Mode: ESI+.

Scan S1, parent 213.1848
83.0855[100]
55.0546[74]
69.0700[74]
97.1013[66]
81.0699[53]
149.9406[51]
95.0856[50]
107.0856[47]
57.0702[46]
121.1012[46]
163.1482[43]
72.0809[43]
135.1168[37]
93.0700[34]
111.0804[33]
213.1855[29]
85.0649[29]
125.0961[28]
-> Low-mass fragments fit 97.1013 C7H13+, 95.0856 C7H11+, 85.0649 C5H9O+, 83.0855 C6H11+, 81.0699 C6H9+, 69.0700 C5H9+, 57.0702 C4H9+, 55.0546 C4H7+. No confident formula. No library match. RT = 248 s

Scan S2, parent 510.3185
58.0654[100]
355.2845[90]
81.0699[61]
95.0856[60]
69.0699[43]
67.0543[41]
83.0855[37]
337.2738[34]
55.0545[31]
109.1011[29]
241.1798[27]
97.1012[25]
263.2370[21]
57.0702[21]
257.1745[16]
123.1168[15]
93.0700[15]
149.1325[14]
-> Ion C24H49NO8P+, likely [M+H]+ of C24H48NO8P; structure open. Class: Glycerophospholipids. Another ion of the same compound would help confirm this. RT = 254 s.
Peaks:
355.2845 C21H39O4+
337.2738 C21H37O3+
263.2370 C18H31O+
257.1745 C14H25O4+
241.1798 C14H25O3+
149.1325 C11H17+
123.1168 C9H15+
109.1011 C8H13+
97.1012 C7H13+
95.0856 C7H11+
93.0700 C7H9+
83.0855 C6H11+
81.0699 C6H9+
69.0699 C5H9+
67.0543 C5H7+
58.0654 C3H8N+
57.0702 C4H9+
55.0545 C4H7+

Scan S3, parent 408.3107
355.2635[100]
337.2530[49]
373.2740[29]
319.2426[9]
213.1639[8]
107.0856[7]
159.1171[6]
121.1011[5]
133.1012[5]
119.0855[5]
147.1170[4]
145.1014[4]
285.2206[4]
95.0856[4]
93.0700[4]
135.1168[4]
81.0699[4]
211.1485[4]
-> Tentatively 7alpha-hydroxy-3-oxo-5beta-cholan-24-oate, CC(CCC(=O)O)C1CCC2C3C(O)CC4CC(=O)CCC4(C)C3CCC12C or a related isomer (C24H38O4, [M+NH4]+). RT = 255 s.
Peaks:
373.2740 C24H37O3+ (H2O + NH3 lost)
355.2635 C24H35O2+ (2 H2O + NH3 lost)
337.2530 C24H33O+ (H9NO3 lost)
319.2426 C24H31+ (H11NO4 lost)
213.1639 C16H21+
159.1171 C12H15+
147.1170 C11H15+
145.1014 C11H13+
135.1168 C10H15+
133.1012 C10H13+
121.1011 C9H13+
119.0855 C9H11+
107.0856 C8H11+
95.0856 C7H11+
93.0700 C7H9+
Candidates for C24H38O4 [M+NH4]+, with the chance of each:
Apocholic acid, CC(CCC(=O)O)C1CCC2=C3CCC4CC(O)CCC4(C)C3CC(O)C21C (0.30)
7alpha-hydroxy-3-oxo-5beta-cholan-24-oate, CC(CCC(=O)O)C1CCC2C3C(O)CC4CC(=O)CCC4(C)C3CCC12C (0.12)
other (0.58)

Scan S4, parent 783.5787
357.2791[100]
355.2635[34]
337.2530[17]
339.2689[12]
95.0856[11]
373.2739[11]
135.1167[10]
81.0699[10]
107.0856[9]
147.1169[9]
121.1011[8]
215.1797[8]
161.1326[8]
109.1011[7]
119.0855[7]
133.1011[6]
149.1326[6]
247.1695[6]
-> Ion formula probably C48H79O8+. RT = 257 s.
Peaks:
373.2739 C24H37O3+
357.2791 C24H37O2+
355.2635 C24H35O2+
339.2689 C24H35O+
337.2530 C24H33O+
247.1695 C16H23O2+
215.1797 C16H23+
161.1326 C12H17+
149.1326 C11H17+
147.1169 C11H15+
135.1167 C10H15+
133.1011 C10H13+
121.1011 C9H13+
119.0855 C9H11+
109.1011 C8H13+
107.0856 C8H11+
95.0856 C7H11+
81.0699 C6H9+
Candidates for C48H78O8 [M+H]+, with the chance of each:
CC(CCC(=O)O)C1CCC2C3C(O)CC4CC(OC(=O)CCC(C)C5CCC6C7C(O)CC8CC(O)CCC8(C)C7CC(O)C56C)CCC4(C)C3CCC12C (0.08)
CC(CCC(=O)OC1CCC2(C)C(C1)CC(O)C1C2CC(O)C2(C)C(C(C)CCC(=O)O)CCC12)C1CCC2C3CCC4CC(O)CCC4(C)C3CC(O)C12C (0.03)
other (0.89)

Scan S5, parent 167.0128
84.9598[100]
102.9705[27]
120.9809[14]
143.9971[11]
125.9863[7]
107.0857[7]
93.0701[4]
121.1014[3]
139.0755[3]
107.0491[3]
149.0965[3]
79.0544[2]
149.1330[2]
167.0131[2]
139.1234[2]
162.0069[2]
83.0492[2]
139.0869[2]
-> Likely inorganic or metal-containing ion. RT = 258 s

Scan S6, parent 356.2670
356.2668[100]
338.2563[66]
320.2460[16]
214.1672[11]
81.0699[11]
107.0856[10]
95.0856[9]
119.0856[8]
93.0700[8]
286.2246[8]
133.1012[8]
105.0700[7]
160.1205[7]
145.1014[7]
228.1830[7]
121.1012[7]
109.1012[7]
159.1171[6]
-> Ion formula probably C24H35O2+. The selected precursor is its M+1 isotope peak. RT = 259 s

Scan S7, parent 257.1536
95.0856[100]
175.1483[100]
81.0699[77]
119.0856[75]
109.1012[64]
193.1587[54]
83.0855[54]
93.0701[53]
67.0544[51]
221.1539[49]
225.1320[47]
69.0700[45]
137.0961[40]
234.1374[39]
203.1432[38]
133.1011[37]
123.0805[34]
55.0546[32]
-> Ion formula probably C17H21O2+. RT = 261 s.
Peaks:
203.1432 C14H19O+ (C3H2O lost)
175.1483 C13H19+ (C4H2O2 lost)
137.0961 C9H13O+
133.1011 C10H13+
123.0805 C8H11O+
119.0856 C9H11+
109.1012 C8H13+
95.0856 C7H11+
93.0701 C7H9+
83.0855 C6H11+
81.0699 C6H9+
69.0700 C5H9+
67.0544 C5H7+
55.0546 C4H7+

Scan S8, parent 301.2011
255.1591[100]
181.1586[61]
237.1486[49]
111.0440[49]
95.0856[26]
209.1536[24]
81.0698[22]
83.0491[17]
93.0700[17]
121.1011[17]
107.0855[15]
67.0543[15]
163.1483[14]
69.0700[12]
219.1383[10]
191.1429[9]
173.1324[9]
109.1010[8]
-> Ion C16H29O5+, likely [M+H]+ of C16H28O5; structure open. RT = 265 s.
Peaks:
255.1591 C14H23O4+ (C2H6O lost)
237.1486 C14H21O3+ (C2H8O2 lost)
219.1383 C14H19O2+ (C2H10O3 lost)
209.1536 C13H21O2+ (C3H8O3 lost)
191.1429 C13H19O+
181.1586 C12H21O+
173.1324 C13H17+
163.1483 C12H19+
121.1011 C9H13+
111.0440 C6H7O2+
109.1010 C8H13+
107.0855 C8H11+
95.0856 C7H11+
93.0700 C7H9+
83.0491 C5H7O+
81.0698 C6H9+
69.0700 C5H9+
67.0543 C5H7+

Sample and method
Source: Labrenzia alba
MS platform: Q Exactive Plus
Preparation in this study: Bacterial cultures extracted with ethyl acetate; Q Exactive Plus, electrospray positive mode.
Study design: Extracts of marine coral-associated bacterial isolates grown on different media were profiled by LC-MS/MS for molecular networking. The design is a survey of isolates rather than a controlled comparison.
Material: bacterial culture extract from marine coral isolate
Method: Q Exactive Plus, positive ESI
Extract: ethyl acetate
Project: 18 Bacterial Strains 03092020
